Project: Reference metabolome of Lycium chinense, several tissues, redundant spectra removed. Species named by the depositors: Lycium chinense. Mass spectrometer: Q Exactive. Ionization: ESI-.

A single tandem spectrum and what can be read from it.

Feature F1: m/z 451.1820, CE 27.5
1. 451.1817 (100) C19H31O12- (precursor)
2. 253.0937 (3) C9H17O8- (loss of C10H14O4)
3. 216.0956 (3)
4. 215.0921 (33)
5. 198.0855 (2)
6. 197.0817 (26) C10H13O4-
7. 179.0710 (5) C10H11O3-
8. 171.1023 (10) C9H15O3-
9. 154.0952 (2)
10. 153.0921 (32) C9H13O2-
11. 135.0816 (8) C9H11O-
12. 123.0449 (3) C7H7O2-
13. 117.0709 (3) C9H9-
14. 113.0243 (1)
15. 101.0244 (5) C4H5O3-
16. 99.0088 (49) C4H3O3-
17. 97.0658 (12) C6H9O-
18. 97.0294 (1)
19. 95.0503 (3) C6H7O-
20. 89.0244 (4) C3H5O3-
21. 71.0138 (5) C3H3O2-
22. 59.0138 (9) C2H3O2-
23. 55.0187 (2)
What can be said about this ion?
Tentative composition C19H31O12-.
Possible structures for C19H32O12 [M-H]- (probability): CCOC(=O)C=C(C)CC1OC(CO)C(OC2OC(CO)C(O)C(O)C2O)C(O)C1O (0.10); CC(OC1OC(COC2OCC(O)(CO)C2O)C(O)C(O)C1O)C1CC(=O)OC1(C)C (0.04); CC(C)=CCOC(=O)CC1OC(CO)C(OC2OC(CO)C(O)C(O)C2O)C(O)C1O (0.03); not listed (0.83)
